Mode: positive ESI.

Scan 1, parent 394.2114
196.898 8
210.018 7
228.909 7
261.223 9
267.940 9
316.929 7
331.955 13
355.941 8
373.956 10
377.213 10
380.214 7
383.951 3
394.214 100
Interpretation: Best ion formula, uncertain: C23H28N3O3+. This ion alone may not settle the call. Retention time: 165 s.

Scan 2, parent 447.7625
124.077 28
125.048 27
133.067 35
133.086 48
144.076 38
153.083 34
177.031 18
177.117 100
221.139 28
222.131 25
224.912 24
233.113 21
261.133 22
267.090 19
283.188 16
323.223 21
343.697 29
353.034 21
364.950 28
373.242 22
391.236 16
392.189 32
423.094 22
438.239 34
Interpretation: By mass alone: 144.076 C5H10N3O2+, 124.077 C7H10NO+. Retention time: 214 s.

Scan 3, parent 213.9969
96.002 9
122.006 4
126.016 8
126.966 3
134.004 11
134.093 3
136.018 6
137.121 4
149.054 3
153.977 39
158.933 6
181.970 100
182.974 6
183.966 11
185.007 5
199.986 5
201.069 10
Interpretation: Composition C8H8NO2S2+; not identified further. This scan alone may not settle the call. Much of the strong signal is not assigned to this ion. Retention time: 256 s.

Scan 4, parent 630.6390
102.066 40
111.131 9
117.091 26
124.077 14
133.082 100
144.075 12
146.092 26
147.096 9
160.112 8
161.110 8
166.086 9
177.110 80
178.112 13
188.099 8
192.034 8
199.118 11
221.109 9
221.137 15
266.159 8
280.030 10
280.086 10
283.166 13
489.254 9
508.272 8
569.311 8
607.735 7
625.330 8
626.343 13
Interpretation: By mass alone: 160.112 C11H14N+, 144.075 C5H10N3O2+. Retention time: 263 s.

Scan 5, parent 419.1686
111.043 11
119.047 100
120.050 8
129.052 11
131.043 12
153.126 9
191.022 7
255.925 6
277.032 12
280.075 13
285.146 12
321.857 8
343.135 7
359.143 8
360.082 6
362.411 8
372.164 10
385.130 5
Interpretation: Formula candidates: C21H22F3N4O2+, score 0.87. If right, neutral C21H21F3N4O2, [M+H]+. If C21H22F3N4O2+: fragment formulas: 280.075 C17H11FNO2+, 277.032 C12H4F3N4O+, 131.043 C2H6F3N2O+, 111.043 C6H7O2+. Retention time: 265 s.

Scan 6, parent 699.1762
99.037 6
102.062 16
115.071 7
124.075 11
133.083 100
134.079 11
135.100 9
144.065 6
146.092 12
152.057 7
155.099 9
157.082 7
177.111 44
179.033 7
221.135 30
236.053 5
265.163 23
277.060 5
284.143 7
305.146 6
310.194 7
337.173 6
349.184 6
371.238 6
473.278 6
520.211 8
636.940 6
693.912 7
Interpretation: By mass alone: 144.065 C6H10NO3+, 135.100 C6H15O3+. Retention time: 268 s.

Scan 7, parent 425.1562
105.069 9 C8H9+
137.059 9 C8H9O2+
161.022 11
178.860 8
183.099 12 C8H16NaO3+
186.007 10
195.102 11 C11H15O3+
209.093 8 C13H14NaO+
211.028 25
220.123 13
232.075 9
243.097 10 C13H16NaO3+
246.970 8
279.059 10
283.032 9
295.188 6
305.099 15
324.079 9
346.154 9
349.128 9
359.123 7
425.157 100 precursor
Interpretation: Best ion formula, uncertain: C22H26NaO7+. Retention time: 285 s.

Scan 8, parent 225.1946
100.114 5
100.136 10
101.112 3
101.950 5
119.030 3
121.099 4
130.970 6
140.048 4
143.117 78 C7H15N2O+ (*NC(=O)NC1CCCCC1)
143.149 6
144.119 8
145.127 4
176.979 3
177.043 3
225.194 100 precursor
Interpretation: Best structure, with high confidence: Dicyclohexylurea, O=C(NC1CCCCC1)NC1CCCCC1 (C13H24N2O, [M+H]+). This scan alone may not settle the call. Retention time: 286 s.
Possible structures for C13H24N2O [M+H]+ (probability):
- Dicyclohexylurea, O=C(NC1CCCCC1)NC1CCCCC1, p=93%
- something else, p=7%

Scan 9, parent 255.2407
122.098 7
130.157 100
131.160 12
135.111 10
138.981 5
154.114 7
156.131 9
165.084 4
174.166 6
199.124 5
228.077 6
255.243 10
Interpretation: Composition C15H31N2O+; not identified further. This scan alone may not settle the call. Much of the strong signal is not assigned to this ion. Retention time: 364 s.

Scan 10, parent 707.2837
111.038 4
164.077 4
194.934 3
207.071 4
208.076 4
229.114 4
248.115 44
249.114 4
250.116 8
257.113 4
269.139 6 C14H21O5+
365.135 100
366.142 21
379.169 3
403.256 5
413.143 8
417.067 4
476.253 24
476.705 6
476.749 25
477.258 8
477.701 5
478.247 4
479.258 4
535.757 4
601.226 3
648.146 4
667.074 4
Interpretation: [2M+Na]+ of C20H22O5; a weak lead is Di(propylene glycol) dibenzoate, CC(COCC(C)OC(=O)c1ccccc1)OC(=O)c1ccccc1 or something close to it. This ion alone may not settle the call. Retention time: 377 s.

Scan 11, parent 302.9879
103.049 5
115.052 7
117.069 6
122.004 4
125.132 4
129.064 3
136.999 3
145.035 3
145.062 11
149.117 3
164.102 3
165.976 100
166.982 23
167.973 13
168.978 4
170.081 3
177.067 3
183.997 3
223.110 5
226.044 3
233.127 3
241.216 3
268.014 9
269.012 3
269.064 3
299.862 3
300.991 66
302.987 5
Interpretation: Not annotated. Retention time: 385 s.

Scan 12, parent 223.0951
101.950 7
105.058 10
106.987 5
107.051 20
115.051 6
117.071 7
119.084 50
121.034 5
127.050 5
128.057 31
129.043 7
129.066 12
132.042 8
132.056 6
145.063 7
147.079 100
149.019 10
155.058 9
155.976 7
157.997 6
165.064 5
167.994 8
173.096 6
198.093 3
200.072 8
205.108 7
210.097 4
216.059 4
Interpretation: Best ion formula, uncertain: C12H15O4+. Much of the strong signal is not assigned to this ion. Retention time: 405 s.

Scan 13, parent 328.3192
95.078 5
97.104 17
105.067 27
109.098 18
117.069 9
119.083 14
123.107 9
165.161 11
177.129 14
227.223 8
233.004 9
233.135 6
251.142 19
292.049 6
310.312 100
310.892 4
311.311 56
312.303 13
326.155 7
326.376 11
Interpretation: C20H42NO2+; most likely C20H41NO2 as [M+H]+. No structure assigned. Much of the strong signal is not assigned to this ion. Retention time: 452 s.

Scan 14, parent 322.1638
111.041 5
132.079 7
140.987 8
167.993 100 C7H6NS2+
169.011 7
169.991 13
171.106 7
193.119 3
240.036 4
242.263 6
Interpretation: Best ion formula, uncertain: C18H28NS2+. Retention time: 515 s.
Possible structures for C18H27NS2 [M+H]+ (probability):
- 2-undecylsulfanyl-1,3-benzothiazole, CCCCCCCCCCCSc1nc2ccccc2s1, p=14%
- something else, p=86%

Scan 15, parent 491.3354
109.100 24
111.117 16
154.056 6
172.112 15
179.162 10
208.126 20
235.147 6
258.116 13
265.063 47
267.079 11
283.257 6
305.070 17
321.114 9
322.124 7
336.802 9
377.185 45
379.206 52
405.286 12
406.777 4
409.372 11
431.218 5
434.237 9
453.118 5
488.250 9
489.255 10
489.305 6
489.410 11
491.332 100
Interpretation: By mass alone: 172.112 C12H14N+, 111.117 C8H15+. Retention time: 516 s.

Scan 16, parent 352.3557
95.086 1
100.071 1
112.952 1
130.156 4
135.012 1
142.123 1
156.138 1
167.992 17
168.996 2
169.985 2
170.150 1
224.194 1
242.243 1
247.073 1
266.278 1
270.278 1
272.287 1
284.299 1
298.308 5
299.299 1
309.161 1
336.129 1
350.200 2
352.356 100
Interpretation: By mass alone: 142.123 C8H16NO+, 95.086 C7H11+. Retention time: 541 s.

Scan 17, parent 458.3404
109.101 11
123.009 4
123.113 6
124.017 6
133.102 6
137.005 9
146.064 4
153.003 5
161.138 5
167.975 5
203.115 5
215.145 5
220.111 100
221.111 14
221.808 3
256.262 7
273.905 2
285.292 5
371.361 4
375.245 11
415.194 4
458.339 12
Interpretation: By mass alone: 133.102 C10H13+, 109.101 C8H13+. Retention time: 548 s.

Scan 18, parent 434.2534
95.081 5
162.928 4
163.052 3
167.069 4
167.993 100 C7H6NS2+
168.994 12
169.986 7
170.187 5
178.124 4
181.123 3
190.910 4
194.006 4
195.018 2
203.170 3
236.102 3
245.114 4
249.089 5
263.229 3
321.239 2
330.145 3
381.286 2
399.310 4
432.341 2
434.255 11 precursor
Interpretation: Best ion formula, uncertain: C25H40NOS2+. Retention time: 553 s.
Possible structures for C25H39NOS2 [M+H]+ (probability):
- CCCCCCCCCCCCCCCCCC(=O)Sc1nc2ccccc2s1 (in silico), p=11%
- something else, p=89%

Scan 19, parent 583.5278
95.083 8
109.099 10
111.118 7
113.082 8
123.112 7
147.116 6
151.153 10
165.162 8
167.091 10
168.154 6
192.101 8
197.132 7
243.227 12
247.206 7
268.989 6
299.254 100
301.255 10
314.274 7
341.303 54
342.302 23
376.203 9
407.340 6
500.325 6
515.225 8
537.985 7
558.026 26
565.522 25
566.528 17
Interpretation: Composition C36H71O5+; not identified further. Much of the strong signal is not assigned to this ion. Retention time: 581 s.

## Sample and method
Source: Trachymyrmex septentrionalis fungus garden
Mass spectrometer: maXis
Sample: material: fungus garden; extract: DCM:MeOH 2:1; method: C18 UHPLC, maXis Q-TOF ESI
Title: 20180213 NSF FGA metadata MassIVE
Keywords: Fungus-growing Ants, Trachymyrmex septentrionalis
Accession: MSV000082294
